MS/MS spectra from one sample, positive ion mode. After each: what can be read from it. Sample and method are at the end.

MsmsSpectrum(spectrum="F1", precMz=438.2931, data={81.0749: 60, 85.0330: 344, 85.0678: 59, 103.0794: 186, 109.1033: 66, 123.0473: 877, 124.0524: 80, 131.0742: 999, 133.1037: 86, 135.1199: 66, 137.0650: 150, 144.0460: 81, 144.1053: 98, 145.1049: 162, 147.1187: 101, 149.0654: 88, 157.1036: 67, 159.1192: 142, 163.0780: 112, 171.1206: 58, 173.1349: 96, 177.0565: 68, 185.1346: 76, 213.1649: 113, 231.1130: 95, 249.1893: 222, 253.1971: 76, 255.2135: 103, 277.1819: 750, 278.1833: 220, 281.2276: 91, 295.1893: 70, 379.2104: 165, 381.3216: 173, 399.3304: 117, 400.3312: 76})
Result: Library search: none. Formula: undetermined. Retention time: 293 s.

MsmsSpectrum(spectrum="F2", precMz=516.3076, data={119.0891: (63, "C6H15S+"), 121.1046: 66, 126.0255: 999, 127.0275: 72, 133.1048: (61, "C7H17S+"), 135.1214: 65, 145.1030: (66, "C11H13+"), 147.1202: (147, "C8H19S+"), 149.1359: 67, 159.1205: (230, "C9H19S+"), 161.1363: (269, "C9H21S+"), 173.1356: (88, "C10H21S+"), 175.1150: (73, "C9H19OS+"), 175.1522: 79, 177.1302: (68, "C9H21OS+"), 185.1349: (79, "C14H17+"), 189.1306: (71, "C10H21OS+"), 191.1471: (58, "C10H23OS+"), 199.1507: (148, "C15H19+"), 208.0673: 230, 209.1345: (63, "C16H17+"), 211.1507: (59, "C16H19+"), 213.1657: (120, "C16H21+"), 227.1451: (59, "C16H19O+"), 227.1820: 70, 288.1284: (61, "C13H22NO4S+"), 300.1294: (80, "C14H22NO4S+"), 319.2448: 235, 337.2543: (666, "C24H33O+"), 338.2569: 176, 355.2657: 251, 356.2668: 75, 462.2683: (631, "C26H40NO4S+ (3 H2O lost)"), 463.2699: 203, 480.2782: (211, "C26H42NO5S+ (2 H2O lost)"), 481.2790: 76})
Result: Ion formula C26H46NO7S+; adduct and structure open. Likely class: Steroids and steroid derivatives. Retention time: 258 s.

MsmsSpectrum(spectrum="F3", precMz=596.2645, data={126.0257: 179, 159.1207: (41, "C9H19S+"), 185.1356: 28, 199.1511: 57, 208.0668: (150, "C7H14NO4S+"), 209.1356: 65, 211.1518: 24, 213.1659: (62, "C16H21+"), 225.1656: 27, 227.1454: (141, "C16H19O+"), 227.1821: 49, 228.1488: 26, 229.1618: 34, 241.1969: 38, 248.0973: 22, 295.2435: 24, 309.2598: 21, 319.2441: (152, "C24H31+"), 320.2478: 46, 335.2393: 63, 336.2430: 21, 337.2545: (468, "C24H33O+"), 338.2574: 126, 352.1591: 34, 354.1760: 21, 460.2523: 57, 462.2686: 999, 463.2722: 319, 464.2699: 80, 478.2635: 80, 479.2670: 22, 480.2778: 85, 481.2821: 25})
Result: [M+H]+ of C26H45NO10S2; a weak lead is 3-Sulfocholyltaurine, CC(CCC(=O)NCCS(=O)(=O)O)C1CCC2C3C(O)CC4CC(OS(=O)(=O)O)CCC4(C)C3CC(O)C12C or something close to it. Likely class: Steroids and steroid derivatives. Retention time: 251 s.
Chance of each structure for C26H45NO10S2 [M+H]+: 3-Sulfocholyltaurine, CC(CCC(=O)NCCS(=O)(=O)O)C1CCC2C3C(O)CC4CC(OS(=O)(=O)O)CCC4(C)C3CC(O)C12C, p=0.40 | CC(CCC(=O)NCCS(=O)(=O)O)C1CCC2C3C(OS(=O)(=O)O)CC4CC(O)CCC4(C)C3CC(O)C12C, p=0.13 | CC(CCC(=O)NCCS(=O)(=O)O)C1CCC2C3C(OS(=O)(=O)O)C(O)C4CC(O)CCC4(C)C3CCC12C, p=0.06 | something else, p=0.41

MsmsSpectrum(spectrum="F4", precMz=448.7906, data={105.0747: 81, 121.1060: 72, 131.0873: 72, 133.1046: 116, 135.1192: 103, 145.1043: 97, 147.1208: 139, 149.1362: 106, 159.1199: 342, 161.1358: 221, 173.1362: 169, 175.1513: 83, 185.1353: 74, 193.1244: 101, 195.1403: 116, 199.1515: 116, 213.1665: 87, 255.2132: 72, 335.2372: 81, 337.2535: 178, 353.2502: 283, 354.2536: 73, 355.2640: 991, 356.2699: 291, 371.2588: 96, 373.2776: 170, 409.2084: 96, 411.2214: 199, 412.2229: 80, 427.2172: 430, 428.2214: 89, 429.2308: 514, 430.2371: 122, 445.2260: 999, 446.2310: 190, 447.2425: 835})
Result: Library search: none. Formula: undetermined. Retention time: 308 s.

MsmsSpectrum(spectrum="F5", precMz=594.2498, data={126.0256: 154, 159.1198: 21, 185.1338: 22, 199.1509: 44, 208.0668: (253, "C7H14NO4S+"), 209.0693: 28, 209.1355: 42, 211.1502: 29, 225.1655: 37, 227.1458: 135, 228.1487: 21, 229.1604: (48, "C16H21O+"), 235.1500: (46, "C18H19+"), 253.1610: (106, "C18H21O+"), 254.1615: 27, 283.2040: 23, 293.1921: 25, 295.2092: 22, 317.2289: 93, 318.2314: 35, 335.2384: (796, "C24H31O+"), 336.2424: 226, 337.2450: 29, 352.1587: (64, "C18H26NO4S+"), 353.2491: (222, "C24H33O2+"), 354.2540: 69, 378.1752: 52, 408.2200: 39, 460.2528: 620, 461.2563: 214, 462.2560: 54, 478.2636: 999, 479.2664: 286, 480.2659: 77, 496.2724: 39, 514.2838: 21})
Result: C26H44NO10S2+; most likely C26H43NO10S2 as [M+H]+. No structure assigned. Likely class: Steroids and steroid derivatives. Retention time: 247 s.

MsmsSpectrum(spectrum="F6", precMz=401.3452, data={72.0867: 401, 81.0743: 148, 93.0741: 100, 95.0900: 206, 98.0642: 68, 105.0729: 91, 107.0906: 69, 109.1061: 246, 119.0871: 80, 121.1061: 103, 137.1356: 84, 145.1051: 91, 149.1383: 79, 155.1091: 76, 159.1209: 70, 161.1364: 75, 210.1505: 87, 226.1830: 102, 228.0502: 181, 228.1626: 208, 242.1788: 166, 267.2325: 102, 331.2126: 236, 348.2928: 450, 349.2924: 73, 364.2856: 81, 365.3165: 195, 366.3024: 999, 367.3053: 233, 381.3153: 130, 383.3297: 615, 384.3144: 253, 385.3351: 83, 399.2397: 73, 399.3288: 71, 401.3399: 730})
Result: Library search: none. Formula: undetermined. Retention time: 289 s.

MsmsSpectrum(spectrum="F7", precMz=593.3431, data={343.1673: (838, "C19H23N2O4+"), 344.1743: 999, 345.1780: 218, 346.1805: 23, 466.2349: 33, 467.2420: 32, 468.2505: (245, "C26H34N3O5+"), 469.2570: (206, "C28H37O6+"), 470.2616: 63, 591.3190: 82, 593.3347: (476, "C33H45N4O6+ precursor")})
Result: C33H45N4O6+; most likely C33H44N4O6 as [M+H]+. No structure assigned. Likely class: Tetrapyrroles and derivatives. Retention time: 266 s.
Chance of each structure for C33H44N4O6 [M+H]+: CCC1=C(C)C(=O)NC1CC1=NC(=Cc2[nH]c(CC3NC(=O)C(CC)C3C)c(C)c2CCC(=O)O)C(CCC(=O)O)=C1C (in silico), p=0.12 | CCC=C(C)C(Cc1[nH]c(C=C2N=C(CC3NC(=O)C(C)=C3CC)C(C)=C2CCC(=O)O)c(CCC(=O)O)c1C)NC=O, p=0.04 | something else, p=0.84

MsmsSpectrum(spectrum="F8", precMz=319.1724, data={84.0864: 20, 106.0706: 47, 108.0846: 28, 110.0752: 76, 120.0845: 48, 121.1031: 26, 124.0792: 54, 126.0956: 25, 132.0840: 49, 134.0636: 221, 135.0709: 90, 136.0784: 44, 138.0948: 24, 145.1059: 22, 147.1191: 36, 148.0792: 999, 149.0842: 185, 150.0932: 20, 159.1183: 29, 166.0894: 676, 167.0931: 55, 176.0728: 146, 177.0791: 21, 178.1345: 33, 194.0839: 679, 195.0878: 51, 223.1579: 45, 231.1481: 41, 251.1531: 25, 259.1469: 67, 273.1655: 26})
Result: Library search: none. Formula candidates: C14H27N2O4S+, score 0.18. Retention time: 248 s.

MsmsSpectrum(spectrum="F9", precMz=618.2460, data={116.0741: 46, 120.0852: (51, "C5H14NS+"), 148.0073: (826, "C4H6NO3S+"), 263.1436: 46, 329.1780: 45, 337.2549: 155, 338.2567: 53, 359.2366: 94, 377.2474: 58, 393.2414: 56, 395.2571: 559, 396.2610: 146, 411.2481: 67, 413.2636: 41, 462.2693: 298, 463.2693: 120, 464.2680: 88, 477.9896: 40, 484.2494: 747, 485.2522: 268, 486.2524: 49, 500.2176: 71, 501.2183: 38, 502.2600: 879, 503.2632: 290, 504.2598: 78, 518.2272: 82, 520.2714: (999, "C26H43NNaO6S+ (H2O4S lost)"), 521.2721: 291, 522.2523: 150, 523.2475: 53, 536.2387: 260, 537.2434: 90, 538.2802: (220, "C26H45NNaO7S+ (SO3 lost)"), 539.2809: 71, 540.0092: 65})
Result: [M+Na]+ of C26H45NO10S2; a weak lead is 3-Sulfocholyltaurine, CC(CCC(=O)NCCS(=O)(=O)O)C1CCC2C3C(O)CC4CC(OS(=O)(=O)O)CCC4(C)C3CC(O)C12C or something close to it. Likely class: Steroids and steroid derivatives. Retention time: 254 s.
Chance of each structure for C26H45NO10S2 [M+Na]+: 3-Sulfocholyltaurine, CC(CCC(=O)NCCS(=O)(=O)O)C1CCC2C3C(O)CC4CC(OS(=O)(=O)O)CCC4(C)C3CC(O)C12C, p=0.13 | CC(CCC(=O)NCCS(=O)(=O)O)C1CCC2C3C(OS(=O)(=O)O)CC4CC(O)CCC4(C)C3CC(O)C12C, p=0.09 | CC(CCC(=O)NCCS(=O)(=O)O)C1CCC2C3C(OS(=O)(=O)O)C(O)C4CC(O)CCC4(C)C3CCC12C, p=0.07 | something else, p=0.71

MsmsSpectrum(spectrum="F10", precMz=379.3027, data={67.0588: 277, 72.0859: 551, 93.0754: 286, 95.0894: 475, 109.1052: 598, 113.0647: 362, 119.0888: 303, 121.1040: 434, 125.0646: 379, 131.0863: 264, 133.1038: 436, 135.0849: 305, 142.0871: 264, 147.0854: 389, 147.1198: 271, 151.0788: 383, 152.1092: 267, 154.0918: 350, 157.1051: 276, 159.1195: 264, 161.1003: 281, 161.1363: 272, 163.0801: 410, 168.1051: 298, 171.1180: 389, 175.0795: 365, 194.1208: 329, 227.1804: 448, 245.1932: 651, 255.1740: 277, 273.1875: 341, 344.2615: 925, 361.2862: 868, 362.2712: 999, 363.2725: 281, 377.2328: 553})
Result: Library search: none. Formula: undetermined. Retention time: 302 s.

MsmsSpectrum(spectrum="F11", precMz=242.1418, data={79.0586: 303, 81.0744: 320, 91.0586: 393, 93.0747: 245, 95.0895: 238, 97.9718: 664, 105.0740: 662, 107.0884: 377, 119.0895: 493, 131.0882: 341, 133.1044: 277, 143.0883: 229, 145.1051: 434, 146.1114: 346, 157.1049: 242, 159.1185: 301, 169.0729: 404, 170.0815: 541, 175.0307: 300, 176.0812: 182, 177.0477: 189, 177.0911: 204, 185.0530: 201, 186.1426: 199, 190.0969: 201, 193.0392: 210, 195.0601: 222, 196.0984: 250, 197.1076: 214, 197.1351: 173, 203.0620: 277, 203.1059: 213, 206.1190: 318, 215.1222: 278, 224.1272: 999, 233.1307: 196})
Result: Best ion formula, uncertain: C12H20NO4+. A better scan would help confirm this. Much of the strong signal is not assigned to this ion. Retention time: 327 s.

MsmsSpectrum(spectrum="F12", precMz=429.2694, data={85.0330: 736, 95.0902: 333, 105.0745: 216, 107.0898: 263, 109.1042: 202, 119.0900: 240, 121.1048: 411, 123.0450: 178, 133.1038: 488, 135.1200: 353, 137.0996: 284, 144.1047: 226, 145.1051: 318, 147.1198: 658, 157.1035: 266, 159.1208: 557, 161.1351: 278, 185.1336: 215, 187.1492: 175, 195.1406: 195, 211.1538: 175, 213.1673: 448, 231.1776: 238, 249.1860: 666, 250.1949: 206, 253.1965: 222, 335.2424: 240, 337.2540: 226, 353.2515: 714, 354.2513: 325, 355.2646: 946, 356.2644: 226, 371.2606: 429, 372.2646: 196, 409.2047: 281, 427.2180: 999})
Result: Best ion formula, uncertain: C26H37O5+. A better scan would help confirm this. Retention time: 311 s.

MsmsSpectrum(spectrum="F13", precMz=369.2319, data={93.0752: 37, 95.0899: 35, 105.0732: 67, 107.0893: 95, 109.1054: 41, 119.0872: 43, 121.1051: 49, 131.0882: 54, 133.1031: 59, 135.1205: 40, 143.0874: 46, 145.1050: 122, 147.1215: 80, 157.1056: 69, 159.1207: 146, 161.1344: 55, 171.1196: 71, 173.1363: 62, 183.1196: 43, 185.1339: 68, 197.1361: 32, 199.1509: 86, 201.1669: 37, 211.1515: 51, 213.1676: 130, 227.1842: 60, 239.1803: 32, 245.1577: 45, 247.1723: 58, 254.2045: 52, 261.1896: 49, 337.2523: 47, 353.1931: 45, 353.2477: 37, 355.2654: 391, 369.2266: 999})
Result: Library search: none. Formula: undetermined. Retention time: 291 s.

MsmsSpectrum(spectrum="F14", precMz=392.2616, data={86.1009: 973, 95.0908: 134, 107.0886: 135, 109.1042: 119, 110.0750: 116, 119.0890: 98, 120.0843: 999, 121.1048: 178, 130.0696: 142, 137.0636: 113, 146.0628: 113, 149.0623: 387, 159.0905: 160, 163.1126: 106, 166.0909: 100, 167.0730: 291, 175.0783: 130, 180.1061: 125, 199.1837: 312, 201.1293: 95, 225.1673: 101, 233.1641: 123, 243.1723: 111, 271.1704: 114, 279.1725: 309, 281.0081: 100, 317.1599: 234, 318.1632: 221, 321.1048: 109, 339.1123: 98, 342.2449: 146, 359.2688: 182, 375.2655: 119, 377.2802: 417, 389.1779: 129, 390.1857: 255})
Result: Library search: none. Formula: undetermined. Retention time: 241 s.

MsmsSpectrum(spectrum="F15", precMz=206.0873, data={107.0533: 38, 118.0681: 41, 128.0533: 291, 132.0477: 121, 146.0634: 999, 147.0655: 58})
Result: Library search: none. Formula candidates: C8H16NO3S+, score 0.29. Retention time: 234 s.

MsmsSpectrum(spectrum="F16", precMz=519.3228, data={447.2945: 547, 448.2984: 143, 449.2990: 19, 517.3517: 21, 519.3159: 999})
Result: C24H48NaO10+; most likely C24H48O10 as [M+Na]+. No structure assigned. Likely class: Carboxylic acids and derivatives. Retention time: 313 s.
Chance of each structure for C24H48O10 [M+Na]+: CC(O)COC(C)COC(C)COC(C)COC(C)COC(C)COC(C)COCCC(=O)O, p=0.22 | CC(O)COC(C)COC(C)COC(C)COC(C)COC(C)COC(C)COC(C)C(=O)O (in silico), p=0.04 | CCCCCCCOCCOCCOCCOCCOCCOCCOCCOCCC(=O)O, p=0.03 | CC(CO)OCC(C)OCC(C)OCC(C)OCC(C)OCC(C)OCC(C)OCCC(=O)O (in silico), p=0.03 | something else, p=0.68

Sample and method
Species: Mus musculus
MS platform: impact
Treatment: uninfected control
Material: feces
Time: day 35 post-infection
Method: LC-MS C18 positive ESI, maXis Impact
Latitude and longitude as deposited: 32.84 N, 117.26 W
Infection phase: post
Health: healthy
Extract: 50% methanol
Tags: Chagas, fecal, Trypanosoma cruzi
